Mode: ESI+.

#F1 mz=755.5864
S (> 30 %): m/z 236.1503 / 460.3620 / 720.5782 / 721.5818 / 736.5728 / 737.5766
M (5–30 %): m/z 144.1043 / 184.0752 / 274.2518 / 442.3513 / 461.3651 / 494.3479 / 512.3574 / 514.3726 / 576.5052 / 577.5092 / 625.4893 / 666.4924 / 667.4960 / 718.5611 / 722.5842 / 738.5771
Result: Ion formula probably C43H80NO9+. What was isolated is the M+1 isotope of that ion. tR 508 s.

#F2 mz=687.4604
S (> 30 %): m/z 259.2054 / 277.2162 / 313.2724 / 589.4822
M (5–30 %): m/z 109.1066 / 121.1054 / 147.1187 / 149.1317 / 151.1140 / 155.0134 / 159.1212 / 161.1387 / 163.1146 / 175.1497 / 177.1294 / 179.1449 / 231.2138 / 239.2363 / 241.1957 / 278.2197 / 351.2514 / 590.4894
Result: Ion formula probably C37H68O9P+. tR 529 s.
Peaks:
m/z 590.4894 C37H66O5+•
m/z 589.4822 C37H65O5+ loss of H3PO4
m/z 277.2162 C18H29O2+
m/z 259.2054 C18H27O+
m/z 241.1957 C18H25+
m/z 231.2138 C17H27+
m/z 179.1449 C12H19O+
m/z 177.1294 C12H17O+
m/z 175.1497 C13H19+
m/z 147.1187 C11H15+

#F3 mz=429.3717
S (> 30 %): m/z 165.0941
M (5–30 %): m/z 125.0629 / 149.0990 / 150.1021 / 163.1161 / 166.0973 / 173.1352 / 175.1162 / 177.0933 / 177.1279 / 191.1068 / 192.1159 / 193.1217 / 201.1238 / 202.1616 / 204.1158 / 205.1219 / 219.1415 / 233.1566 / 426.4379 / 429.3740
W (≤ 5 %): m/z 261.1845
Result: Ion formula C29H49O2+; adduct and structure open. A better scan would help confirm this. Much of the strong signal is not assigned to this ion. tR 545 s.

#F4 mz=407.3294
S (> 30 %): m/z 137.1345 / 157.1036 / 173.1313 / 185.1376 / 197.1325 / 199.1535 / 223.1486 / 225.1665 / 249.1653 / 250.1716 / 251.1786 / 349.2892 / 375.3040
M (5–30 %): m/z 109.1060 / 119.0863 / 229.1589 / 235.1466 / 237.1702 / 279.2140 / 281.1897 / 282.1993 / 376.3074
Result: Ion formula probably C29H43O+. tR 552 s.
Peaks:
m/z 375.3040 C28H39+ loss of CH4O
m/z 349.2892 C26H37+ loss of C3H6O
m/z 282.1993 C20H26O+•
m/z 281.1897 C20H25O+ loss of C9H18
m/z 279.2140 C21H27+ loss of C8H16O
m/z 250.1716 C19H22+•
m/z 249.1653 C19H21+ loss of C10H22O
m/z 229.1589 C16H21O+ loss of C13H22
m/z 225.1665 C17H21+ loss of C12H22O
m/z 223.1486 C17H19+ loss of C12H24O
m/z 197.1325 C15H17+
m/z 137.1345 C10H17+
m/z 119.0863 C9H11+

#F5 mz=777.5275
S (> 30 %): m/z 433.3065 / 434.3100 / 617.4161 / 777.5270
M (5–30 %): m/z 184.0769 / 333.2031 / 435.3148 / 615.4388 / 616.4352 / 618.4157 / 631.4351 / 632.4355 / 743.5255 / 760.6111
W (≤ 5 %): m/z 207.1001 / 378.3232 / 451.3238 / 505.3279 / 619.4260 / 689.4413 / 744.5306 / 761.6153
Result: Ion formula probably C43H78KO9+. Another ion of the same compound would help confirm this. tR 559 s.

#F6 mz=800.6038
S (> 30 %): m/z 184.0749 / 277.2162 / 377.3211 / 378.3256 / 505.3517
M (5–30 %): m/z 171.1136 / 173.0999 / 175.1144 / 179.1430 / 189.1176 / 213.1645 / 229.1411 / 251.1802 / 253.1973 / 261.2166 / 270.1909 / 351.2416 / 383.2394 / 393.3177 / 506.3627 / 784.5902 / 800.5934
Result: No formula scored well. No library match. tR 560 s.

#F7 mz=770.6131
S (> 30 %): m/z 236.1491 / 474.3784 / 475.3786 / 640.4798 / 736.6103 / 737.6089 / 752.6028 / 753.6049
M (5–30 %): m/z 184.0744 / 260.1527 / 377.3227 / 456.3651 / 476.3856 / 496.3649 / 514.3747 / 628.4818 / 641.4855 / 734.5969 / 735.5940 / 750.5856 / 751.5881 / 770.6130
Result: Neutral losses: 2 H2O to 734.5969. No formula scored well. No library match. tR 594 s.

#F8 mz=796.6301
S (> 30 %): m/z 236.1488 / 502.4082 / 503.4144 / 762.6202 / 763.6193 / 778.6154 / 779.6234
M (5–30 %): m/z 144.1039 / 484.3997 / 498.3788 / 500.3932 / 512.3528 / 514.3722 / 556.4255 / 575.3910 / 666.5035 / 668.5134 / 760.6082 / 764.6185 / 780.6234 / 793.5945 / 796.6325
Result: By mass alone: 144.1039 C7H14NO2+. No formula scored well. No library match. tR 657 s.

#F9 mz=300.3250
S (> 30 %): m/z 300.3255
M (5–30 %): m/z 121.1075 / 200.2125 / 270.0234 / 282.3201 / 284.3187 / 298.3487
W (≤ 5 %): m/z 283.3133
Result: Ion formula probably C19H42NO+. A better scan would help confirm this. tR 660 s.

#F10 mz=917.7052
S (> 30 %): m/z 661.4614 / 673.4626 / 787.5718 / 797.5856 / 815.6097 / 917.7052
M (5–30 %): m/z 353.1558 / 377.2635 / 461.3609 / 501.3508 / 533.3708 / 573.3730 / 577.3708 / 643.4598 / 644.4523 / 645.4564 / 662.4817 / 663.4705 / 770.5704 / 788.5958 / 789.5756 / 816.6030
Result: No formula scored well. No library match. tR 668 s.

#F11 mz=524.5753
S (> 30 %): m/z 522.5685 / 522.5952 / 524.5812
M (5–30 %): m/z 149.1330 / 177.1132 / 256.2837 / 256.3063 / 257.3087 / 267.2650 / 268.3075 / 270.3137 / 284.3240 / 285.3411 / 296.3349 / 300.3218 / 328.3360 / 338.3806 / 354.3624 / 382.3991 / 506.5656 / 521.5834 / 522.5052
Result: Ion formula probably C35H74NO+. Much of the strong signal is not assigned to this ion. tR 708 s.

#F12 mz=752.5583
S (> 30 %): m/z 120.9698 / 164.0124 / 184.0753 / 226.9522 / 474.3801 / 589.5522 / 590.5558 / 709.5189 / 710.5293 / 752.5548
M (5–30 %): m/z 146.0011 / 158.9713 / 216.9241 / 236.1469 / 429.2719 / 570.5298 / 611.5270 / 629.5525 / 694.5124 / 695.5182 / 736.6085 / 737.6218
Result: Tentatively the lipid PE O-36:2 (C41H80NO7P, [M+Na]+). A better scan would help confirm this. tR 737 s.
Peaks:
m/z 752.5548 C41H80NNaO7P+ precursor
m/z 709.5189 C39H75NaO7P+ loss of C2H5N
m/z 629.5525 C39H74NaO4+ loss of C2H6NO3P
m/z 146.0011 C4H5NO3P+
m/z 120.9698 C2H2O4P+

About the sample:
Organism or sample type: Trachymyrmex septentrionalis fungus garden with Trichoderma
MS platform: impact
Study design: Extracts of Trachymyrmex septentrionalis fungus garden and ants (adults, and treated groups) colonized or treated with three Trichoderma strains, compared with PBS control. The design aims to profile metabolites produced by Trichoderma in fungus gardens.
Preparation in this study: DCM:MeOH 2:1 extraction; UltiMate 3000 UPLC, Kinetex 1.7 um C18 column (50x2.1 mm), Maxis Q-TOF (Bruker) ESI positive MS/MS.
Extract: dichloromethane-methanol 2:1
Material: fungus garden
Study: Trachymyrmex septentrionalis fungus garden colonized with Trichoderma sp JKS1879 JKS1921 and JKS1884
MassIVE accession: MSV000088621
